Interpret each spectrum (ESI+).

{"title": 1, "precursor_mz": 205.0960, "moz": [107.9551,146.0565,147.0596,159.0845,170.0604,188.0683,189.0713,205.0932], "abundance": [31,111,54,69,46,999,126,148], "annotation": ["","","","","C11H8NO+ (loss of H2O + NH3)","C11H10NO2+ (loss of NH3)","",""]}
Annotation: Likely Tryptophan, NC(Cc1c[nH]c2ccccc12)C(=O)O (C11H12N2O2, [M+H]+). Class: Indoles and derivatives. This scan alone may not settle the call. RT = 56 s.
Chance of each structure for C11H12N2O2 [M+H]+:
  Tryptophan, NC(Cc1c[nH]c2ccccc12)C(=O)O (0.90)
  something else (0.10)

{"title": 2, "precursor_mz": 205.0954, "moz": [118.0614,132.0748,144.9970,146.0566,159.0790,170.0606,186.9631,188.0684,189.0720], "abundance": [23,33,42,57,21,75,30,999,179], "annotation": ["","","","","","C11H8NO+ (loss of H2O + NH3)","","C11H10NO2+ (loss of NH3)",""]}
Annotation: Likely Tryptophan, NC(Cc1c[nH]c2ccccc12)C(=O)O (C11H12N2O2, [M+H]+). Class: Indoles and derivatives. RT = 57 s.
Chance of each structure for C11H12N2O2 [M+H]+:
  Tryptophan, NC(Cc1c[nH]c2ccccc12)C(=O)O (0.77)
  something else (0.23)

{"title": 3, "precursor_mz": 205.0958, "moz": [118.0691,132.0833,144.0486,144.0801,146.0087,146.0575,147.0623,159.0897,160.0694,160.0949,170.0574,172.0662,188.0691,189.0458,189.0776,205.0944], "abundance": [22,26,48,68,23,75,68,63,22,38,70,27,999,25,148,271], "annotation": ["","","","C10H10N+ (loss of CH3NO2)","","","","C10H11N2+ tryptophan immonium","","","","","C11H10NO2+ (loss of NH3)","","","C11H13N2O2+ precursor"]}
Annotation: Likely Tryptophan, NC(Cc1c[nH]c2ccccc12)C(=O)O (C11H12N2O2, [M+H]+). Class: Indoles and derivatives. This scan alone may not settle the call. RT = 58 s.
Chance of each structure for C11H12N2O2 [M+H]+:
  Tryptophan, NC(Cc1c[nH]c2ccccc12)C(=O)O (0.72)
  something else (0.28)

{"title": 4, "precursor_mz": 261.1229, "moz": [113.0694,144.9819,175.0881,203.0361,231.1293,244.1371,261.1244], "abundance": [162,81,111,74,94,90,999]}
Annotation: Tentative composition C14H17N2O3+. This scan alone may not settle the call. RT = 58 s

{"title": 5, "precursor_mz": 205.0955, "moz": [115.0604,132.0777,144.0820,146.0590,147.0602,157.9972,159.0715,159.0916,170.0421,188.0331,188.0679,189.0728,205.0956], "abundance": [26,35,66,214,45,34,27,35,20,41,999,130,103], "annotation": ["","","C10H10N+ (loss of CH3NO2)","C9H8NO+ (loss of C2H5NO)","","","","","","","C11H10NO2+ (loss of NH3)","","C11H13N2O2+ precursor"]}
Annotation: Likely Tryptophan, NC(Cc1c[nH]c2ccccc12)C(=O)O (C11H12N2O2, [M+H]+). Class: Indoles and derivatives. RT = 62 s.
Chance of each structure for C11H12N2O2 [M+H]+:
  Tryptophan, NC(Cc1c[nH]c2ccccc12)C(=O)O (0.83)
  something else (0.17)

{"title": 6, "precursor_mz": 205.0956, "moz": [132.0798,146.0576,147.0579,159.0890,170.0690,188.0680,189.0736,205.0976], "abundance": [72,189,42,129,71,999,122,110], "annotation": ["C9H10N+ (piece *Cc1c[nH]c2ccccc12)","","","","","C11H10NO2+ (loss of NH3)","","C11H13N2O2+ precursor"]}
Annotation: Likely Tryptophan, NC(Cc1c[nH]c2ccccc12)C(=O)O (C11H12N2O2, [M+H]+). This scan alone may not settle the call. RT = 63 s.
Chance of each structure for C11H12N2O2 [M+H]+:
  Tryptophan, NC(Cc1c[nH]c2ccccc12)C(=O)O (0.72)
  something else (0.28)

{"title": 7, "precursor_mz": 205.0956, "moz": [142.0682,144.0748,146.0620,159.0831,181.9485,187.0872,188.0684,189.0753,205.0953], "abundance": [21,26,30,45,22,21,999,149,152], "annotation": ["","","","","","","C11H10NO2+ (loss of NH3)","","C11H13N2O2+ precursor"]}
Annotation: Ion C11H13N2O2+, likely [M+H]+ of C11H12N2O2; structure open. This scan alone may not settle the call. RT = 64 s.
Chance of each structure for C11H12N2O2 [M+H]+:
  Tryptophan, NC(Cc1c[nH]c2ccccc12)C(=O)O (0.32)
  something else (0.68)

{"title": 8, "precursor_mz": 205.0954, "moz": [132.0748,146.0564,188.0254,188.0693,189.0737,190.0713,205.0963], "abundance": [21,110,23,999,72,34,183], "annotation": ["","","","C11H10NO2+ (loss of NH3)","","","C11H13N2O2+ precursor"]}
Annotation: Tentatively Tryptophan, NC(Cc1c[nH]c2ccccc12)C(=O)O or a related isomer (C11H12N2O2, [M+H]+). This scan alone may not settle the call. RT = 65 s.
Chance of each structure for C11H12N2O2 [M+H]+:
  Tryptophan, NC(Cc1c[nH]c2ccccc12)C(=O)O (0.41)
  2-(1H-indol-3-ylmethylamino)acetic acid, O=C(O)CNCc1c[nH]c2ccccc12 (0.09)
  something else (0.50)

{"title": 9, "precursor_mz": 205.0952, "moz": [132.0778,143.0532,146.0588,147.0647,159.0904,188.0178,188.0694,189.0736,190.0765,205.0944], "abundance": [26,20,43,37,97,38,999,144,30,295], "annotation": ["","","C9H8NO+ (loss of C2H5NO)","","C10H11N2+ tryptophan immonium","","C11H10NO2+ (loss of NH3)","","","C11H13N2O2+ precursor"]}
Annotation: Likely Tryptophan, NC(Cc1c[nH]c2ccccc12)C(=O)O (C11H12N2O2, [M+H]+). Class: Indoles and derivatives. This scan alone may not settle the call. RT = 69 s.
Chance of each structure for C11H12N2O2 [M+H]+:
  Tryptophan, NC(Cc1c[nH]c2ccccc12)C(=O)O (0.79)
  something else (0.21)

{"title": 10, "precursor_mz": 205.0954, "moz": [116.9957,118.0602,144.0790,146.0565,159.0907,160.0769,160.1636,168.1409,170.0615,188.0690,189.0710,205.0921], "abundance": [24,21,54,101,66,37,23,31,35,999,141,221], "annotation": ["","","C10H10N+ (loss of CH3NO2)","","C10H11N2+ tryptophan immonium","","","","","C11H10NO2+ (loss of NH3)","",""]}
Annotation: Likely Tryptophan, NC(Cc1c[nH]c2ccccc12)C(=O)O (C11H12N2O2, [M+H]+). This scan alone may not settle the call. RT = 70 s.
Chance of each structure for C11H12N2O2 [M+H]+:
  Tryptophan, NC(Cc1c[nH]c2ccccc12)C(=O)O (0.72)
  something else (0.28)

{"title": 11, "precursor_mz": 205.0958, "moz": [144.0788,146.0574,159.0873,170.0586,188.0375,188.0690,189.0729,205.0954], "abundance": [30,86,55,46,54,999,134,222], "annotation": ["","","","C11H8NO+ (loss of H2O + NH3)","","C11H10NO2+ (loss of NH3)","","C11H13N2O2+ precursor"]}
Annotation: Likely Tryptophan, NC(Cc1c[nH]c2ccccc12)C(=O)O (C11H12N2O2, [M+H]+). Class: Indoles and derivatives. RT = 72 s.
Chance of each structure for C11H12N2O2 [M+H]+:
  Tryptophan, NC(Cc1c[nH]c2ccccc12)C(=O)O (0.78)
  something else (0.22)

{"title": 12, "precursor_mz": 205.0955, "moz": [146.0564,159.0908,188.0694,189.0724,205.0939], "abundance": [65,49,999,112,261], "annotation": ["","C10H11N2+ tryptophan immonium","C11H10NO2+ (loss of NH3)","","C11H13N2O2+ precursor"]}
Annotation: Likely Tryptophan, NC(Cc1c[nH]c2ccccc12)C(=O)O (C11H12N2O2, [M+H]+). Class: Indoles and derivatives. RT = 75 s.
Chance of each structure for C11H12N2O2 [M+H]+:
  Tryptophan, NC(Cc1c[nH]c2ccccc12)C(=O)O (0.78)
  something else (0.22)

{"title": 13, "precursor_mz": 205.0956, "moz": [144.0800,146.0591,159.0877,170.0552,188.0695,189.0740,205.0959], "abundance": [65,135,56,42,999,109,256], "annotation": ["C10H10N+ (loss of CH3NO2)","C9H8NO+ (loss of C2H5NO)","","","C11H10NO2+ (loss of NH3)","","C11H13N2O2+ precursor"]}
Annotation: Likely Tryptophan, NC(Cc1c[nH]c2ccccc12)C(=O)O (C11H12N2O2, [M+H]+). RT = 76 s.
Chance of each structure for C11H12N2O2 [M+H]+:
  Tryptophan, NC(Cc1c[nH]c2ccccc12)C(=O)O (0.83)
  something else (0.17)

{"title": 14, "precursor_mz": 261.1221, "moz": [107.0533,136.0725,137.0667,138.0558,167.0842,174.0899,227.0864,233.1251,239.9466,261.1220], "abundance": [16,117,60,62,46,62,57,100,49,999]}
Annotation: Ion formula C14H17N2O3+; adduct and structure open. This scan alone may not settle the call. RT = 77 s

{"title": 15, "precursor_mz": 205.0956, "moz": [144.0798,146.0589,159.0920,170.0615,188.0695,189.0717,205.0961], "abundance": [55,182,45,45,999,118,313], "annotation": ["C10H10N+ (loss of CH3NO2)","C9H8NO+ (loss of C2H5NO)","C10H11N2+ tryptophan immonium","","C11H10NO2+ (loss of NH3)","","C11H13N2O2+ precursor"]}
Annotation: Likely Tryptophan, NC(Cc1c[nH]c2ccccc12)C(=O)O (C11H12N2O2, [M+H]+). RT = 79 s.
Chance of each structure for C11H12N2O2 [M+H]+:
  Tryptophan, NC(Cc1c[nH]c2ccccc12)C(=O)O (0.84)
  something else (0.16)

{"title": 16, "precursor_mz": 205.0956, "moz": [111.1187,144.0781,146.0566,159.0856,164.9974,180.0166,188.0686,188.9722,189.0650,205.0950], "abundance": [132,140,97,78,82,75,999,102,71,432], "annotation": ["","","","","","","C11H10NO2+ (loss of NH3)","","C10H9N2O2+ (loss of CH4)","C11H13N2O2+ precursor"]}
Annotation: Likely Tryptophan, NC(Cc1c[nH]c2ccccc12)C(=O)O (C11H12N2O2, [M+H]+). Class: Indoles and derivatives. This scan alone may not settle the call. RT = 88 s.
Chance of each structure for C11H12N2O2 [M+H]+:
  Tryptophan, NC(Cc1c[nH]c2ccccc12)C(=O)O (0.79)
  something else (0.21)

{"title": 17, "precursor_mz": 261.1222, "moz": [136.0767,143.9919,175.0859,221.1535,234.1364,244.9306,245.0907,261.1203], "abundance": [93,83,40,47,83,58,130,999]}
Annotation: Tentative composition C14H17N2O3+. RT = 89 s

{"title": 18, "precursor_mz": 261.1213, "moz": [107.0318,120.0428,136.0733,137.0809,155.0820,200.2033,202.0498,213.0832,233.0995,233.1384,238.9500,244.9422,261.1197], "abundance": [27,45,151,43,32,38,61,17,28,64,13,25,999], "annotation": ["","C7H6NO+","C8H10NO+","","C7H11N2O2+","","C11H8NO3+ (loss of C3H9N)","","","","","","C14H17N2O3+ precursor"]}
Annotation: Tentatively cyclo(tyrosyl-prolyl), O=C1NC(Cc2ccc(O)cc2)C(=O)N2CCCC12 or a related isomer (C14H16N2O3, [M+H]+). This scan alone may not settle the call. RT = 92 s.
Chance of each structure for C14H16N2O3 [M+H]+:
  cyclo(tyrosyl-prolyl), O=C1NC(Cc2ccc(O)cc2)C(=O)N2CCCC12 (0.57)
  2-amino-N-(furan-3-ylmethyl)-3-(4-hydroxyphenyl)propanamide, NC(Cc1ccc(O)cc1)C(=O)NCc1ccoc1 (0.04)
  something else (0.39)

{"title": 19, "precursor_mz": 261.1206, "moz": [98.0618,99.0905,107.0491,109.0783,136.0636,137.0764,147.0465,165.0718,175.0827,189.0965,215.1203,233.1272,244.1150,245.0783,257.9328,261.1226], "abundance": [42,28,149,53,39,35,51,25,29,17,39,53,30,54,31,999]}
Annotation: Ion formula C14H17N2O3+; adduct and structure open. This scan alone may not settle the call. RT = 94 s

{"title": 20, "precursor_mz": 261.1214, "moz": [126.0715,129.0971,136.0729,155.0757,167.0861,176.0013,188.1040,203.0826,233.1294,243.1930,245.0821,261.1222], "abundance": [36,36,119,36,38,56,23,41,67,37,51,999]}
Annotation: Ion formula C14H17N2O3+; adduct and structure open. This scan alone may not settle the call. RT = 96 s

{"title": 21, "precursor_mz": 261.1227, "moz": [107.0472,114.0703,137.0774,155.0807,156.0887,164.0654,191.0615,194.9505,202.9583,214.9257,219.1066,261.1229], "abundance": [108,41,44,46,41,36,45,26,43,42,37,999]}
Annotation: Tentative composition C14H17N2O3+. RT = 97 s

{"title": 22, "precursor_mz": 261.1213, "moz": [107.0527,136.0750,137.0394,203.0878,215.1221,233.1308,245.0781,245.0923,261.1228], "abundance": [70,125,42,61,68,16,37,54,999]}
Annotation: Ion formula C14H17N2O3+; adduct and structure open. This scan alone may not settle the call. RT = 98 s

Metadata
Sample origin: Staphylococcus aureus
MS platform: maXis
Run details: clinical group: atopic dermatitis; extract: ethyl acetate/methanol 50/50, SPE Oasis HLB; material: bacterial isolate extract
Title: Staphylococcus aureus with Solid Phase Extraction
Keywords: metabolomics, LC-MS
